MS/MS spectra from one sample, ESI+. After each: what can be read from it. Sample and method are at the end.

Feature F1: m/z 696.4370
strong (>30%): 89.0597 [C4H9O2+ (piece *CCOCCO)] 133.0858 [C6H13O3+ (piece *CCOCCOCCO)]
medium (5-30%): 70.0653 87.0441 [C4H7O2+] 177.1116 [C8H17O4+ (piece *CCOCCOCCOCCO)]
Likely HO-PEG15-OH, OCCOCCOCCOCCOCCOCCOCCOCCOCCOCCOCCOCCOCCOCCOCCO (C30H62O16, [M+NH4]+). Likely class: Organooxygen compounds. Elutes at 3.2 min.
Chance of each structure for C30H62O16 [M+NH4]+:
  88% HO-PEG15-OH, OCCOCCOCCOCCOCCOCCOCCOCCOCCOCCOCCOCCOCCOCCOCCO
  12% none of these

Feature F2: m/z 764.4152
strong (>30%): 403.2675 417.2839 516.3514 649.3885 764.4158 [C34H59N7NaO11+ (precursor)]
medium (5-30%): 70.0653 [C4H8N+] 304.1988 331.2106 332.1944 350.2050 419.2264 430.2795 449.2731 463.2885 488.3188 517.3541 518.2953 550.3222 562.3576 570.3610 587.3875 631.3779 650.3917 659.3748
weak (<5%): 431.2626 445.2800 544.3443 564.3008
Ion C34H59N7NaO11+, likely [M+Na]+ of C34H59N7O11; structure open. Elutes at 3.2 min.

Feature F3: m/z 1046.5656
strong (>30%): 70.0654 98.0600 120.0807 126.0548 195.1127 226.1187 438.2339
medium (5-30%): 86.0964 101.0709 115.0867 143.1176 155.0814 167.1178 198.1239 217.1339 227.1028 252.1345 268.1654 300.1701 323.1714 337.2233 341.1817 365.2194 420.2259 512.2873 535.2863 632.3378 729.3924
Small ions: 120.0807 C8H10N+, 115.0867 C5H11N2O+, 101.0709 C4H9N2O+, 86.0964 C5H12N+, 70.0654 C4H8N+. Commonly read as 120.0807 (phenylalanine immonium), 70.0654 (proline immonium), though other structures fit. Elutes at 3.3 min.

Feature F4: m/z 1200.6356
strong (>30%): 70.0654 [C4H8N+] 98.0598 [C5H8NO+] 126.0548 [C6H8NO2+] 226.1185 [C10H16N3O3+] 438.2354
medium (5-30%): 86.0965 [C5H12N+] 101.0707 [C4H9N2O+] 115.0863 [C5H11N2O+] 138.0547 [C7H8NO2+] 155.0812 [C7H11N2O2+] 167.1181 [C9H15N2O+] 172.1109 195.1127 [C10H15N2O2+] 212.1023 [C9H14N3O3+] 227.1025 [C10H15N2O4+] 297.1904 309.1545 323.1711 341.1827 394.2430 535.2868
weak (<5%): 84.0444 [C4H6NO+] 120.0810 [C8H10N+] 127.0866 [C6H11N2O+] 188.1430 198.1232 217.1340 420.2220
Ion formula probably C59H86N13O14+. Elutes at 3.3 min.

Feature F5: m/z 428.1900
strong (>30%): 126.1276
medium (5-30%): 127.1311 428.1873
Ranked ion formulas (unconfirmed): C20H30NO9+ (62% of fragment height). Small ions: 126.1276 C8H16N+. Elutes at 3.3 min.

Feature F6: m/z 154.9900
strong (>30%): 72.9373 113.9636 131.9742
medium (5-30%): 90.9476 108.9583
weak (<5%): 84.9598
Likely inorganic or metal-containing ion. Elutes at 3.4 min.

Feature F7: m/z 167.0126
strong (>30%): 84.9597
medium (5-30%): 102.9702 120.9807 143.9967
Likely inorganic or metal-containing ion. Elutes at 3.4 min.

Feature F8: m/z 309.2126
strong (>30%): 59.0496 [C3H7O+] 126.0523 [C4H9NNaO2+] 184.1694 [C11H22NO+] 206.1515 [C11H21NNaO+] 251.2094 [C13H28N2NaO+] 309.2139 [C15H30N2NaO3+ (precursor)]
medium (5-30%): 117.0910 [C6H13O2+]
weak (<5%): 57.0339 102.8738 177.1558 238.1380
[M+Na]+ of C15H30N2O3; best candidate, uncertain: carboxymethyl-dimethyl-[3-(octanoylamino)propyl]azanium, CCCCCCCC(=O)NCCC[N+](C)(C)CC(=O)[O-]. A better scan would help confirm this. Elutes at 3.4 min.
Chance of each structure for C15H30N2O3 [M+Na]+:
  54% carboxymethyl-dimethyl-[3-(octanoylamino)propyl]azanium, CCCCCCCC(=O)NCCC[N+](C)(C)CC(=O)[O-]
  46% none of these

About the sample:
Source: Homo sapiens
Instrument: Q Exactive
Preparation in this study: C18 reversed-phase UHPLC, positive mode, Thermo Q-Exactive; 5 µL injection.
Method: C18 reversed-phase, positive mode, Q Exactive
Time: waking
Study: SEED - - part 1 Jan 2018
Tags: SEED, Human
